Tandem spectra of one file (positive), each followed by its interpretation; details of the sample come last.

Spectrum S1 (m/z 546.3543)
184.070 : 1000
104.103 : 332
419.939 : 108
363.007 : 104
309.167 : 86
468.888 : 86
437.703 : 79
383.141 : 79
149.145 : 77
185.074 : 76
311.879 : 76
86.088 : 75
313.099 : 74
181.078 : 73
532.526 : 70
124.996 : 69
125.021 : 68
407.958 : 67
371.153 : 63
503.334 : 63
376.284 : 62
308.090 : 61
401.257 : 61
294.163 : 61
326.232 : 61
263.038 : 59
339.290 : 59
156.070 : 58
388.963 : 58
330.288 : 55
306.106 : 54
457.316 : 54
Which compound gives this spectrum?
The ion is C28H53NO7P+. Retention 6.7 min.

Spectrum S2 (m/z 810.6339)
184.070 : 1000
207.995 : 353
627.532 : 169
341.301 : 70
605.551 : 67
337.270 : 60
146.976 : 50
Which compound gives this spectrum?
The ion is C47H89NO7P+. A better scan would help confirm this. Retention 7.1 min.

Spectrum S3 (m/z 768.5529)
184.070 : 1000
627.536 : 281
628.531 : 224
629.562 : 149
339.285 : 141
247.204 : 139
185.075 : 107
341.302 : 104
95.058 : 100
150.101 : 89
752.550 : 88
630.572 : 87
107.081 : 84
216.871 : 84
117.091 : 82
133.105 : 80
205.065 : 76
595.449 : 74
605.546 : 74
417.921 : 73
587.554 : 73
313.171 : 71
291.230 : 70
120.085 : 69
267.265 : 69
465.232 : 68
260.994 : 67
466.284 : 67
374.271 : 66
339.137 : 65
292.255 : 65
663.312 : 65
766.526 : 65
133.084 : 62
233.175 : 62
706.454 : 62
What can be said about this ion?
The ion is C43H79NO8P+. Retention 7.3 min.

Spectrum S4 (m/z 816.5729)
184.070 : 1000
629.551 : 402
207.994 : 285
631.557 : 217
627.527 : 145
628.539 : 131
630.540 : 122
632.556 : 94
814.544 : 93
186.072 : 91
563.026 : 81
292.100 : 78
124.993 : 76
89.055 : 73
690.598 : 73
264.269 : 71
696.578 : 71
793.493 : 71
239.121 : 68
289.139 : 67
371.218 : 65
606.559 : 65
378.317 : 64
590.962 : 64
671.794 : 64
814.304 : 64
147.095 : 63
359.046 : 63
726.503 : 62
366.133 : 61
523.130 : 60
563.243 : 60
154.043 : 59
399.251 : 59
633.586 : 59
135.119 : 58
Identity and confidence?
Ion formula probably C44H83NO10P+. (p = 0.82). Retention 6.3 min.
Peaks: 726.503: C40H73NO8P+ loss of C4H10O2; 696.578: C41H78NO7+; 629.551: C41H73O4+; 628.539: C37H75NO4P+; 378.317: C27H40N+; 289.139: C10H26O7P+; 264.269: C18H34N+

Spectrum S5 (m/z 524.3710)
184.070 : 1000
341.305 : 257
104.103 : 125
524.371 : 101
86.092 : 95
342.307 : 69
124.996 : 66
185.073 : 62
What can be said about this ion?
The ion is C26H55NO7P+. A better scan would help confirm this. Retention 7.5 min.

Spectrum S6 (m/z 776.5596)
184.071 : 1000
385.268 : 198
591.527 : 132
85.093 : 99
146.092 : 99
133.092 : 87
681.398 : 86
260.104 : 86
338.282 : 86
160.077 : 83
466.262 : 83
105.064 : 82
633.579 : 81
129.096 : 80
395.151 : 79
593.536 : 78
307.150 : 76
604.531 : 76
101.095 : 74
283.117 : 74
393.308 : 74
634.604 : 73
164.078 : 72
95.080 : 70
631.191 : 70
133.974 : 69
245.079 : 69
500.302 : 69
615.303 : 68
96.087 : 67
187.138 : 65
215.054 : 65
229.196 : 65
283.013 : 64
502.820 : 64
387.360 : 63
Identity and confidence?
Ion formula probably C45H79NO7P+. (p = 0.58). Retention 6.8 min.
Peaks: 633.579: C41H77O4+; 604.531: C38H70NO4+; 387.360: C27H47O+; 307.150: C24H19+; 283.013: C15H8O4P+; 260.104: C11H19NO4P+; 229.196: C17H25+; 101.095: C6H13O+

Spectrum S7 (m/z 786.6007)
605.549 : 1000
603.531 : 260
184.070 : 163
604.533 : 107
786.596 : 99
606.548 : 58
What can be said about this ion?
Ion formula probably C44H85NO8P+. Likely class: Glycerophospholipids. A better scan would help confirm this. (p = 0.81). Retention 6.4 min.
Peaks: 786.596: precursor; 605.549: C39H73O4+; 603.531: C39H71O4+

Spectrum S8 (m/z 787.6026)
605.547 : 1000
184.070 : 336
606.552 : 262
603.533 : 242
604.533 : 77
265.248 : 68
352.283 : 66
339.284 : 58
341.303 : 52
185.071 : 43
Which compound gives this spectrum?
Ion formula probably C44H85NO8P+. The selected precursor is its M+1 isotope peak. (p = 0.76). Retention 6.6 min.

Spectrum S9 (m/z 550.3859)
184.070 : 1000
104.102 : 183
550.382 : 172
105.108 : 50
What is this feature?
The ion is C28H57NO7P+. A better scan would help confirm this. Retention 7.5 min.

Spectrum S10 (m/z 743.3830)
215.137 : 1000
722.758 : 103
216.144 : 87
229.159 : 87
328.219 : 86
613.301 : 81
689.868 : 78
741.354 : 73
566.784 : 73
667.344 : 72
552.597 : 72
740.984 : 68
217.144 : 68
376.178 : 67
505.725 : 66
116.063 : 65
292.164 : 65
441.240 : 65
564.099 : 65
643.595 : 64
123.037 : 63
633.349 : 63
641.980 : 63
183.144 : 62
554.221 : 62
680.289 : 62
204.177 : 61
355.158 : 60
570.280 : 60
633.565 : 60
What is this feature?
No formula scored well. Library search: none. Retention 4.4 min.

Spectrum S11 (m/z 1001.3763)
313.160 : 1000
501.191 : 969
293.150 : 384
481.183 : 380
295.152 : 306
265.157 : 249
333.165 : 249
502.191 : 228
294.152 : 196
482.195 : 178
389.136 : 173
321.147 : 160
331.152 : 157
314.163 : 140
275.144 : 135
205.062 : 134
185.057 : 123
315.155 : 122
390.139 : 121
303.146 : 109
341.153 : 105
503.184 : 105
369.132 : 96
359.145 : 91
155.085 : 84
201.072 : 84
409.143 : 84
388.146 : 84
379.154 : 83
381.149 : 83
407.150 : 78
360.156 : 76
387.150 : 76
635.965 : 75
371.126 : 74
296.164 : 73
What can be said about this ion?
Ion formula probably C50H63F6O10S2+. (p = 0.82). Retention 6.6 min.
Peaks: 265.157: C19H21O+; 185.057: C10H8F3+

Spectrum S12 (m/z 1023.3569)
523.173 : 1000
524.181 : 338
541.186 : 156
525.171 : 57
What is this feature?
The ion is C50H62F6NaO10S2+. Another ion of the same compound would help confirm this. Some main peaks are unassigned, so the spectrum may be mixed. Retention 6.6 min.

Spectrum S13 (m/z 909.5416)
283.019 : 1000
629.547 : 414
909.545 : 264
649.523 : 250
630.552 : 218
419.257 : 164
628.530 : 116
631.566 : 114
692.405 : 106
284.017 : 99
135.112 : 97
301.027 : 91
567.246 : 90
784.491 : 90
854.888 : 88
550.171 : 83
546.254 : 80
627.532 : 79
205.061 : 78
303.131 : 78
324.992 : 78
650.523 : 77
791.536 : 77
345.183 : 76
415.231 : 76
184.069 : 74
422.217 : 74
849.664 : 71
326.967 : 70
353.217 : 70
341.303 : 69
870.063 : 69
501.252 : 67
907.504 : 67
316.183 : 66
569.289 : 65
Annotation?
Ion C47H83NaO13P+, likely [M+Na]+ of C47H83O13P; structure open. (p = 0.75). Retention 7.5 min.
Peaks: 909.545: precursor; 353.217: C16H33O8+; 341.303: C21H41O3+

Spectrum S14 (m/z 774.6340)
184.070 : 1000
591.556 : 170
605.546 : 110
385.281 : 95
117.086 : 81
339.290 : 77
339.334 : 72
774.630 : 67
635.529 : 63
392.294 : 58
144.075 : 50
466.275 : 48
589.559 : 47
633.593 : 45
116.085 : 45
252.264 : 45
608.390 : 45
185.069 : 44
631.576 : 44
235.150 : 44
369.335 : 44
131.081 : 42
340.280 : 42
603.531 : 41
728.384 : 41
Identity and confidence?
Ion formula probably C44H89NO7P+. Retention 7.1 min.

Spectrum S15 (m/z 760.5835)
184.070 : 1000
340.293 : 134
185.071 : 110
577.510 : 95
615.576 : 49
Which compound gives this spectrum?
The ion is C42H83NO8P+. Retention 6.9 min.

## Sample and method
Organism: Homo sapiens
Acquired on: maXis
Clinical group: cystic fibrosis
Material: sputum
Method: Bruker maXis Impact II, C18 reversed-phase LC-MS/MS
Extract: ethyl acetate and methanol
Title: Longitudinal CF Sputum Samples
